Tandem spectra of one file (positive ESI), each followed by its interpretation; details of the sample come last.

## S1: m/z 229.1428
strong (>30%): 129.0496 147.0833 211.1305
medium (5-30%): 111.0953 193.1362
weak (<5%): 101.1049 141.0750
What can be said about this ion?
Best ion formula, uncertain: C12H21O4+. A better scan would help confirm this. RT 6.5 min.

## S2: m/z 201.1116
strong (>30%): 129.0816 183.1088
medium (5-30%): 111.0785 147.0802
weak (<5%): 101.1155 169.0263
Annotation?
Best ion formula, uncertain: C10H17O4+. A better scan would help confirm this. Some main peaks are unassigned, so the spectrum may be mixed. RT 6.5 min.

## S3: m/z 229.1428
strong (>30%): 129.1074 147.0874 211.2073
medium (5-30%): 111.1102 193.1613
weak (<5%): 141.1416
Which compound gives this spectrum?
Best ion formula, uncertain: C12H21O4+. A better scan would help confirm this. Some main peaks are unassigned, so the spectrum may be mixed. RT 6.7 min.

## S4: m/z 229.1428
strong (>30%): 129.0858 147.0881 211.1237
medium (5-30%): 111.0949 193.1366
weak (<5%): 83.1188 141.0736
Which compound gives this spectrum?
Best ion formula, uncertain: C12H21O4+. A better scan would help confirm this. Some main peaks are unassigned, so the spectrum may be mixed. RT 6.6 min.

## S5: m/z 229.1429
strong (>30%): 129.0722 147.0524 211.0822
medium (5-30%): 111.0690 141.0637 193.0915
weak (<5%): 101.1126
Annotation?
The ion is C12H21O4+. A better scan would help confirm this. Some main peaks are unassigned, so the spectrum may be mixed. RT 6.6 min.

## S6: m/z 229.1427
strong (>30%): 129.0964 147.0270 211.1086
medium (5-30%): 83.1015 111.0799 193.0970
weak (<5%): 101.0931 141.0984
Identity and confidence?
Best ion formula, uncertain: C12H21O4+. A better scan would help confirm this. Some main peaks are unassigned, so the spectrum may be mixed. RT 6.7 min.

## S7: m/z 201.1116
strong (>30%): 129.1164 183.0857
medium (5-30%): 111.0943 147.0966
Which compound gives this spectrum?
Best ion formula, uncertain: C10H17O4+. A better scan would help confirm this. Some main peaks are unassigned, so the spectrum may be mixed. RT 6.6 min.

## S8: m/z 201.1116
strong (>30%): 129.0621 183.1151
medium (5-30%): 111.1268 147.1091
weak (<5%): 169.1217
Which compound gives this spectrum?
Best ion formula, uncertain: C10H17O4+. A better scan would help confirm this. Some main peaks are unassigned, so the spectrum may be mixed. RT 6.7 min.

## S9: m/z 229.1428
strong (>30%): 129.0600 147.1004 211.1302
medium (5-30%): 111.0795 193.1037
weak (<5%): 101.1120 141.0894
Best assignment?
Best ion formula, uncertain: C12H21O4+. A better scan would help confirm this. RT 6.6 min.

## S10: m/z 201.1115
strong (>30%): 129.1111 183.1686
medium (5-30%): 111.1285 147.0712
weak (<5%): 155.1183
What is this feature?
Best ion formula, uncertain: C10H17O4+. A better scan would help confirm this. Some main peaks are unassigned, so the spectrum may be mixed. RT 6.7 min.

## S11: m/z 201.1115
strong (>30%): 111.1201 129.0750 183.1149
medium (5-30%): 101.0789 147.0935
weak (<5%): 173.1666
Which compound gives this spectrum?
Best ion formula, uncertain: C10H17O4+. A better scan would help confirm this. Some main peaks are unassigned, so the spectrum may be mixed. RT 6.7 min.

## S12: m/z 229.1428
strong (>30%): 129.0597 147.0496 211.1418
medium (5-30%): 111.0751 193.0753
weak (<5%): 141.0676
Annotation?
Best ion formula, uncertain: C12H21O4+. A better scan would help confirm this. Some main peaks are unassigned, so the spectrum may be mixed. RT 6.6 min.

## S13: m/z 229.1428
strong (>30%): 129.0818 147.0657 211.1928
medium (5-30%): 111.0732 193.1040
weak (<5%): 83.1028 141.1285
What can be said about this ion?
Best ion formula, uncertain: C12H21O4+. A better scan would help confirm this. Some main peaks are unassigned, so the spectrum may be mixed. RT 6.7 min.

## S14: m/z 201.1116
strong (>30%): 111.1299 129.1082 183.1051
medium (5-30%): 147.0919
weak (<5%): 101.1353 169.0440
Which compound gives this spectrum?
Best ion formula, uncertain: C10H17O4+. A better scan would help confirm this. Some main peaks are unassigned, so the spectrum may be mixed. RT 6.6 min.

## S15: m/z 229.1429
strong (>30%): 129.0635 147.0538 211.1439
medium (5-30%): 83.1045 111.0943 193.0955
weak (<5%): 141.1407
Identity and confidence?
Best ion formula, uncertain: C12H21O4+. A better scan would help confirm this. Some main peaks are unassigned, so the spectrum may be mixed. RT 6.6 min.

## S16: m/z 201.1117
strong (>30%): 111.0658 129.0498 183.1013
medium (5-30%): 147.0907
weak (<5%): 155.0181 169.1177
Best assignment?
Best ion formula, uncertain: C10H17O4+. A better scan would help confirm this. RT 6.6 min.

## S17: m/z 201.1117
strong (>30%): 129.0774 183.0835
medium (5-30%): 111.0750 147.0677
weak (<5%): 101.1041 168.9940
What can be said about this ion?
Best ion formula, uncertain: C10H17O4+. A better scan would help confirm this. Some main peaks are unassigned, so the spectrum may be mixed. RT 6.6 min.

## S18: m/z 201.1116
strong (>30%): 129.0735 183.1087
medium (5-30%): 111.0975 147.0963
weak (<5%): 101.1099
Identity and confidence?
Best ion formula, uncertain: C10H17O4+. A better scan would help confirm this. Some main peaks are unassigned, so the spectrum may be mixed. RT 6.5 min.

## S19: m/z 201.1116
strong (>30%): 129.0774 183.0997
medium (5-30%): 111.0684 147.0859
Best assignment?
Best ion formula, uncertain: C10H17O4+. A better scan would help confirm this. Some main peaks are unassigned, so the spectrum may be mixed. RT 6.6 min.

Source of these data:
Species: Homo sapiens
Acquired on: LTQ Orbitrap Velos (Thermo Scientific)
Preparation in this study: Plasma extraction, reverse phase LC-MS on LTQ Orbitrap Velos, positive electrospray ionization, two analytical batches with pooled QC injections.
Sample metadata: material: maternal plasma
Study: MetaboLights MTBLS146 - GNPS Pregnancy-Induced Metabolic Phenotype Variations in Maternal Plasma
Tags: Homo sapiens
